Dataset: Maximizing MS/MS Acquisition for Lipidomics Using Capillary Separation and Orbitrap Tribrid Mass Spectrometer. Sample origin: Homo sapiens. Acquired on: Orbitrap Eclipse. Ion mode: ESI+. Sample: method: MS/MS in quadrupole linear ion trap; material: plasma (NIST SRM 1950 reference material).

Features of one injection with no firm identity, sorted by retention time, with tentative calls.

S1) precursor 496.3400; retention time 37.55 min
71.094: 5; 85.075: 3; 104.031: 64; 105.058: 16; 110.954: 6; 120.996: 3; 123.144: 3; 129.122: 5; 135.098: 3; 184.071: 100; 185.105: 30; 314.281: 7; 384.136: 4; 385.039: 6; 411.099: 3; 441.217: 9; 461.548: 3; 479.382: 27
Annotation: Best ion formula, uncertain: C24H51NO7P+.

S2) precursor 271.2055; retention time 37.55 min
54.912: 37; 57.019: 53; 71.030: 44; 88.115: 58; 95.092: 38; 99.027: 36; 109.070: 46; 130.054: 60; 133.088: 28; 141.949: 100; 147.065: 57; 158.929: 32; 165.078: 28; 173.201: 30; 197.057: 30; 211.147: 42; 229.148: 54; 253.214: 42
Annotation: No confident match or formula.

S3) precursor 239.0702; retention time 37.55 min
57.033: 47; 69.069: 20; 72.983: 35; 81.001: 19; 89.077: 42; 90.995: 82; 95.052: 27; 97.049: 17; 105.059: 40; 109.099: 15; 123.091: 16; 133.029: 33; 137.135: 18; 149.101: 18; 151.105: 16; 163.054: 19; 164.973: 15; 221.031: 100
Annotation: Best ion formula, uncertain: C15H11O3+. Possibly formed in the source. Much of the strong signal is not assigned to this ion.
